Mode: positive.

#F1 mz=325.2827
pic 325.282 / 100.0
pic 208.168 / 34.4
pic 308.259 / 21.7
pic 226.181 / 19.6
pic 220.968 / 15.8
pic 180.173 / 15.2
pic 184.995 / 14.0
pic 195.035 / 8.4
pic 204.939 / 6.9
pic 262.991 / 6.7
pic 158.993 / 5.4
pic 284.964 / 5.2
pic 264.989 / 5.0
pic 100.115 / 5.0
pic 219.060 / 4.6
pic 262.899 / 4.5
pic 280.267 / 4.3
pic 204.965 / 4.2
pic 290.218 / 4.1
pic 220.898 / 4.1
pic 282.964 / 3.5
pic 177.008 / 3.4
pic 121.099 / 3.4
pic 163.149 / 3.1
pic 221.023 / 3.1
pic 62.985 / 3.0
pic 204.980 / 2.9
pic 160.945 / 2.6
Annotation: Neutral losses: NH3 to 308.259. Tentative formulas, best first: C19H37N2O2+ (score 0.41, explains 26%). tR 0.2 min.

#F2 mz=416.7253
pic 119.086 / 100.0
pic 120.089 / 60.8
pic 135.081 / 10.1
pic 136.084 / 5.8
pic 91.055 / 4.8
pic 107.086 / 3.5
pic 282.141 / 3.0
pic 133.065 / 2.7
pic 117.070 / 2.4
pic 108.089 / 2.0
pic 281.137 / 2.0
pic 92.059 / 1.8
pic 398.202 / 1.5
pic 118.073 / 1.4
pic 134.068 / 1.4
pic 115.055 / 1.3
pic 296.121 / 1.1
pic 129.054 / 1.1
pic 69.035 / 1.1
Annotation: Small ions: 135.081 C9H11O+, 119.086 C9H11+. tR 0.7 min.

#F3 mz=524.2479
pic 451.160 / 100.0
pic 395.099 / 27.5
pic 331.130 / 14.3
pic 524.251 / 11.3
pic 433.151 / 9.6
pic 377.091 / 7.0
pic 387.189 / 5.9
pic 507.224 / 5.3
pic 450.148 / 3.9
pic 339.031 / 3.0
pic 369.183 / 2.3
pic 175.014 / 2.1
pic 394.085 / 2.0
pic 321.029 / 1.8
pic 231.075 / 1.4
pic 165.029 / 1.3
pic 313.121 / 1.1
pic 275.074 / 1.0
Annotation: Not annotated. tR 0.9 min.

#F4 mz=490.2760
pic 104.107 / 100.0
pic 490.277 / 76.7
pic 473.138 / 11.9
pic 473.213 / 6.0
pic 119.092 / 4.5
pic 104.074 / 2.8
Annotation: Ion formula probably C27H40NO7+. tR 0.5 min.
Peak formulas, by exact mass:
104.107 C5H14NO+
490.277 C27H40NO7+ (precursor)

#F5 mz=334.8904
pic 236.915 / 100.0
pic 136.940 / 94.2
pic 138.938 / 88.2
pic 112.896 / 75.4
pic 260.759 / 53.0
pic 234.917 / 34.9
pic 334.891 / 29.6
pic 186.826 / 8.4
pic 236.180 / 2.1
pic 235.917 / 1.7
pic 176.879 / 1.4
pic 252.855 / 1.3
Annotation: Likely inorganic or metal-containing ion. tR 0.4 min.

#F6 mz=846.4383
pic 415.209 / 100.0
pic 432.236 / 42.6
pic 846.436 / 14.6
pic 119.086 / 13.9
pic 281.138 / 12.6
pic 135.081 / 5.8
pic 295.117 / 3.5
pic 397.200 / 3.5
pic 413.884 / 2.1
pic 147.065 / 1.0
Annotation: Small ions: 135.081 C9H11O+, 119.086 C9H11+. tR 0.6 min.

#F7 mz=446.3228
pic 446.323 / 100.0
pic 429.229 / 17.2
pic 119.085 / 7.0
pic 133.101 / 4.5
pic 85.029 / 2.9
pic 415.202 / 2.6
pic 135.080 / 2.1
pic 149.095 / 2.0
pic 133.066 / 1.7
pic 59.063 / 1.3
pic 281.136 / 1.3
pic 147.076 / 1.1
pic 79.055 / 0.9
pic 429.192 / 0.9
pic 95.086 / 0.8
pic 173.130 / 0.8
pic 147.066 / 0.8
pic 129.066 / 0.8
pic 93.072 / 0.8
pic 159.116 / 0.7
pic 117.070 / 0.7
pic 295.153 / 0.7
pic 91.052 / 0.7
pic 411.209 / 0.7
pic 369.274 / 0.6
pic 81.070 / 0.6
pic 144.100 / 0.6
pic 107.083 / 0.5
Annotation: Small ions: 147.076 C5H11N2O3+, 133.101 C10H13+, 119.085 C9H11+, 85.029 C4H5O2+, 79.055 C6H7+. tR 0.9 min.

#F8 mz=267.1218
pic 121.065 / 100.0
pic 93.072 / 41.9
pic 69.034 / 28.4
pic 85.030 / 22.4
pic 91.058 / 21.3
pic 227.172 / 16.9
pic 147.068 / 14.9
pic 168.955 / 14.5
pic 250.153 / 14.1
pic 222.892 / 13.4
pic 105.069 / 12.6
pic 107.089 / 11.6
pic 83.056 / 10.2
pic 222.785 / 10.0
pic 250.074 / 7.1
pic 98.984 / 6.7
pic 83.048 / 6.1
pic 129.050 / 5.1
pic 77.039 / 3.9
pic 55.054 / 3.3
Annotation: Neutral losses: C6H10O4 to 121.065. Small ions: 105.069 C8H9+, 69.034 C4H5O+. tR 0.5 min.

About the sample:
Method: positive ion mode
Run type: pooled QC
Project: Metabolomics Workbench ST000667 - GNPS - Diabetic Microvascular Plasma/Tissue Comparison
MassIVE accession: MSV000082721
